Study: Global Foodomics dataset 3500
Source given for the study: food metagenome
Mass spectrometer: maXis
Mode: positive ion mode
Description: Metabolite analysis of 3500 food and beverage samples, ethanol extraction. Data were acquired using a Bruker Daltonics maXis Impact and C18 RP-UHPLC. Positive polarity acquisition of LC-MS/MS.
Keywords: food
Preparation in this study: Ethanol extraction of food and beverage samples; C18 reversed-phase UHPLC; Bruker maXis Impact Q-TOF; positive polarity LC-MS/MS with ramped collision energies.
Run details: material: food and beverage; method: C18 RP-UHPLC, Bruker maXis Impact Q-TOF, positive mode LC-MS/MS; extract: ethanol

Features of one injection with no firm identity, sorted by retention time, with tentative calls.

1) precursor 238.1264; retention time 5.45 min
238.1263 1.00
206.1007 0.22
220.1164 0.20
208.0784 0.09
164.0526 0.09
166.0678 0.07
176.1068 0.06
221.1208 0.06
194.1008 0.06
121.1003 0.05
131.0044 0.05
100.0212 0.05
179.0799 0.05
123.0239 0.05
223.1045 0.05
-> Tentative composition C13H20NOS+. (p = 0.76).
Assigned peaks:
  238.1263 C13H20NOS+ precursor
  220.1164 C13H18NS+ (H2O lost)
  208.0784 C11H14NOS+ (C2H6 lost)
  206.1007 C12H16NS+ (CH4O lost)
  194.1008 C11H16NS+ (C2H4O lost)
  176.1068 C11H14NO+ (C2H6S lost)
  166.0678 C9H12NS+ (C4H8O lost)
  164.0526 C9H10NS+ (C4H10O lost)
  121.1003 C9H13+
  100.0212 C4H6NS+

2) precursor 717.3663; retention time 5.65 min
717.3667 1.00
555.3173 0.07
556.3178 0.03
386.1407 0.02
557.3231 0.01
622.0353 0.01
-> Tentative composition C33H58NaO15+. (p = 0.53).
Structure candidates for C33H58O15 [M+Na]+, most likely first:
  CC(CCCCCCCCCCCCCC1OC(=O)C(C)C1C(=O)OC1OC(CO)C(O)C(O)C1O)OC1OC(CO)C(O)C(O)C1O (36%)
  other (64%)
Assigned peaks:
  717.3667 C33H58NaO15+ precursor
  555.3173 C29H47O10+

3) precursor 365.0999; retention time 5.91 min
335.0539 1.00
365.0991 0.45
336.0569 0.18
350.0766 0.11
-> Tentatively 6-Demethoxytangeretin, COc1ccc(-c2cc(=O)c3c(OC)cc(OC)c(OC)c3o2)cc1 or a related isomer (C19H18O6, [M+Na]+). Likely class: Flavonoids. (p = 0.62).
Structure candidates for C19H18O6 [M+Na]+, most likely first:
  Scutellarein tetramethyl ether, COc1ccc(-c2cc(=O)c3c(OC)c(OC)c(OC)cc3o2)cc1 (30%)
  6-Demethoxytangeretin, COc1ccc(-c2cc(=O)c3c(OC)cc(OC)c(OC)c3o2)cc1 (7%)
  other (63%)
Assigned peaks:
  365.0991 C19H18NaO6+ precursor
  350.0766 C18H15NaO6+•
  335.0539 C17H12NaO6+ (C2H6 lost)

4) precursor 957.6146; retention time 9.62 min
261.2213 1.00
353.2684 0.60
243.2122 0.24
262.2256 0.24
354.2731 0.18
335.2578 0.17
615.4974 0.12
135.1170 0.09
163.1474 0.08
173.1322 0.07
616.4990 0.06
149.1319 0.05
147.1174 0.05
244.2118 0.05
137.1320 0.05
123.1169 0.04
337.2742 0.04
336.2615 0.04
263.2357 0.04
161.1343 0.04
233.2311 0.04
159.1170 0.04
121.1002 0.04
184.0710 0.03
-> By mass alone: 173.1322 C13H17+, 147.1174 C11H15+, 135.1170 C10H15+.

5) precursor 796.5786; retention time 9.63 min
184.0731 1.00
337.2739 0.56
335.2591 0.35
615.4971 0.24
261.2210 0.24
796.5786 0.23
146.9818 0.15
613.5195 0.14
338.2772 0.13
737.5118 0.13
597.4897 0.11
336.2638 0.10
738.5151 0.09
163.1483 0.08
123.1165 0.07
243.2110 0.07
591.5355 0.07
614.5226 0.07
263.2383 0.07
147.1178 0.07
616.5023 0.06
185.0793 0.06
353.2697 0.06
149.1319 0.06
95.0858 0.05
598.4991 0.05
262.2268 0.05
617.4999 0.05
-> By mass alone: 163.1483 C12H19+, 149.1319 C11H17+, 123.1165 C9H15+, 95.0858 C7H11+.
